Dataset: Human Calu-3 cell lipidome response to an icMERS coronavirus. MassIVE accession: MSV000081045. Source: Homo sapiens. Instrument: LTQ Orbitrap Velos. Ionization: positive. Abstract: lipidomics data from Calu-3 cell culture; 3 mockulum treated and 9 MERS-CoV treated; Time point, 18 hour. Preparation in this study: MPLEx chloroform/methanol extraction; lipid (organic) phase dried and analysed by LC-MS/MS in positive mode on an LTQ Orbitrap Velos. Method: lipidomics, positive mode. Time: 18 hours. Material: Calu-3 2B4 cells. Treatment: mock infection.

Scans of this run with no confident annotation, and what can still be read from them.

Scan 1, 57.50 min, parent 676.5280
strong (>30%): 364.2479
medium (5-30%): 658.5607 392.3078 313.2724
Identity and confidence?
A weak lead: PE O-32:1, C37H74NO7P, [M+H]+. A better scan would help confirm this.
Peak formulas, by exact mass: 364.2479 = C21H34NO4+

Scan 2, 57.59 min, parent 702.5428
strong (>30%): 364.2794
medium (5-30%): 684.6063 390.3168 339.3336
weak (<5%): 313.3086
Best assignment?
Tentative composition C39H77NO7P+. A better scan would help confirm this.

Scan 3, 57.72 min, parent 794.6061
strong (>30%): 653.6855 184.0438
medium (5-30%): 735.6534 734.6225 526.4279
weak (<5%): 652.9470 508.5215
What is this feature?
A weak lead: PC 38:3, C46H86NO8P, [M+H-H2O]+. A better scan would help confirm this.
Peak formulas, by exact mass: 526.4279 = C34H56NO3+

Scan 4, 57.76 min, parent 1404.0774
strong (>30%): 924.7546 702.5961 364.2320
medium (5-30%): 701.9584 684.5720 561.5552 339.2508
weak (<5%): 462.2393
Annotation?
Tentative composition C78H153N2O14P2+. This ion alone may not settle the call. Some main peaks are unassigned, so the spectrum may be mixed.

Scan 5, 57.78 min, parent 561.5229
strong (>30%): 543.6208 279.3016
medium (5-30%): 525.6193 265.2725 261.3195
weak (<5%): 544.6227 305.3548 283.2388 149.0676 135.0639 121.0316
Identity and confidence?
Tentative composition C37H69O3+. A better scan would help confirm this. Some main peaks are unassigned, so the spectrum may be mixed.

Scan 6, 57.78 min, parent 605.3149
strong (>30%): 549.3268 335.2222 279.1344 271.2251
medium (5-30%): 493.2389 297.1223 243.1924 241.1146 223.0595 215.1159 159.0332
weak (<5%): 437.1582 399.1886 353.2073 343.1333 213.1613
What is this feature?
Composition C33H51O6P2+; not identified further. A better scan would help confirm this.

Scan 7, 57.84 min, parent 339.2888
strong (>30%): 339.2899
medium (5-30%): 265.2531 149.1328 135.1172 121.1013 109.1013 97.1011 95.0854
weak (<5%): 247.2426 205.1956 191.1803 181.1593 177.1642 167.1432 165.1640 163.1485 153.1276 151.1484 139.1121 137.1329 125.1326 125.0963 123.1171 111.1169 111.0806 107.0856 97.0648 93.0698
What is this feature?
Likely formula C21H40O4 ([M+H-H2O]+, ion C21H39O3+).
Peak formulas, by exact mass: 339.2899 = C21H39O3+ precursor; 265.2531 = C18H33O+ (C3H6O2 lost); 247.2426 = C18H31+ (C3H8O3 lost); 205.1956 = C15H25+; 191.1803 = C14H23+; 181.1593 = C12H21O+; 177.1642 = C13H21+; 167.1432 = C11H19O+; 165.1640 = C12H21+; 163.1485 = C12H19+; 153.1276 = C10H17O+; 151.1484 = C11H19+; 149.1328 = C11H17+; 139.1121 = C9H15O+; 137.1329 = C10H17+; 135.1172 = C10H15+; 125.1326 = C9H17+; 125.0963 = C8H13O+; 123.1171 = C9H15+; 121.1013 = C9H13+; 111.1169 = C8H15+; 111.0806 = C7H11O+; 109.1013 = C8H13+; 107.0856 = C8H11+; 97.1011 = C7H13+; 97.0648 = C6H9O+; 95.0854 = C7H11+; 93.0698 = C7H9+

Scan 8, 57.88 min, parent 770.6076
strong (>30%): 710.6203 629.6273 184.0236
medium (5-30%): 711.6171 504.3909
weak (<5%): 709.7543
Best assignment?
Tentative composition C44H85NO7P+. A better scan would help confirm this.

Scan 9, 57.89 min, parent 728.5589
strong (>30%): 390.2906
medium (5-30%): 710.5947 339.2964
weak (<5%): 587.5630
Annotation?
Composition C41H79NO7P+; not identified further. Likely class: Glycerophospholipids. A better scan would help confirm this.

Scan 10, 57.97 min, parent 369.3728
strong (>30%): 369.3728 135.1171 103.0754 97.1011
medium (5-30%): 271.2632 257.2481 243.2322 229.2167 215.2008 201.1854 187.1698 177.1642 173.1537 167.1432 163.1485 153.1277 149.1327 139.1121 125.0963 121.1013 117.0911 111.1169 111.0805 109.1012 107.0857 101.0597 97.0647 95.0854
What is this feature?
Tentative composition C24H49O2+.
Peak formulas, by exact mass: 369.3728 = C24H49O2+ precursor; 271.2632 = C17H35O2+ (C7H14 lost); 257.2481 = C16H33O2+; 243.2322 = C15H31O2+; 229.2167 = C14H29O2+; 215.2008 = C13H27O2+; 201.1854 = C12H25O2+; 187.1698 = C11H23O2+; 177.1642 = C13H21+; 173.1537 = C10H21O2+; 167.1432 = C11H19O+; 163.1485 = C12H19+; 153.1277 = C10H17O+; 149.1327 = C11H17+; 139.1121 = C9H15O+; 135.1171 = C10H15+; 125.0963 = C8H13O+; 121.1013 = C9H13+; 117.0911 = C6H13O2+; 111.1169 = C8H15+; 111.0805 = C7H11O+; 109.1012 = C8H13+; 107.0857 = C8H11+; 103.0754 = C5H11O2+; 101.0597 = C5H9O2+; 97.1011 = C7H13+; 97.0647 = C6H9O+; 95.0854 = C7H11+

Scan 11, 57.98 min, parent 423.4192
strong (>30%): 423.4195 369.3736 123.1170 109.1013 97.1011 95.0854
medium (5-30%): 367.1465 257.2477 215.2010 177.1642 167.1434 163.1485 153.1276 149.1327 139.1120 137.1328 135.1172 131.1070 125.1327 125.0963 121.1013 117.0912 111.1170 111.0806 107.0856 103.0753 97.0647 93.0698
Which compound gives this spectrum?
Ranked ion formulas (unconfirmed): C28H55O2+ (100% of fragment height). If C28H55O2+: main product ions: 369.3736 C24H49O2+, 257.2477 C16H33O2+, 215.2010 C13H27O2+, 177.1642 C13H21+, 167.1434 C11H19O+, 163.1485 C12H19+, 153.1276 C10H17O+, 149.1327 C11H17+, 139.1120 C9H15O+, 137.1328 C10H17+, 135.1172 C10H15+, 131.1070 C7H15O2+, 125.1327 C9H17+, 125.0963 C8H13O+, 123.1170 C9H15+, 121.1013 C9H13+, 117.0912 C6H13O2+, 111.1170 C8H15+, 111.0806 C7H11O+, 109.1013 C8H13+, 107.0856 C8H11+, 103.0753 C5H11O2+, 97.1011 C7H13+, 97.0647 C6H9O+, 95.0854 C7H11+, 93.0698 C7H9+.

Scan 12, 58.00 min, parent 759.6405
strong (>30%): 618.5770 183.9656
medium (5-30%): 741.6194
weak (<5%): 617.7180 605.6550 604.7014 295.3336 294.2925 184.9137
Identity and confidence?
Tentative composition C43H88N2O6P+. A better scan would help confirm this.

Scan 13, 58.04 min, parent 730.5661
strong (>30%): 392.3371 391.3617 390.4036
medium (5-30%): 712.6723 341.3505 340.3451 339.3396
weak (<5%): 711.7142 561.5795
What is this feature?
Tentative composition C41H79NO7P+. What was isolated is the M+2 isotope of that ion.

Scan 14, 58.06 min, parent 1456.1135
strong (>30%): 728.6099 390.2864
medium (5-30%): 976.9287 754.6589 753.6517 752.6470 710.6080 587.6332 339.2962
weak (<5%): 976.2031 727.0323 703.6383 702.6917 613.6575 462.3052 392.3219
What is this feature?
Tentative composition C82H157N2O14P2+. This ion alone may not settle the call. Some main peaks are unassigned, so the spectrum may be mixed.

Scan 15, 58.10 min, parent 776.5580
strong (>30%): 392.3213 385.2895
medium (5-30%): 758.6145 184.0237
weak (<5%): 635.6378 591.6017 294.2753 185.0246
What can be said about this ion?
A weak lead: PE 40:5, C45H80NO8P, [M+H-H2O]+. A better scan would help confirm this.
Peak formulas, by exact mass: 385.2895 = C29H37+
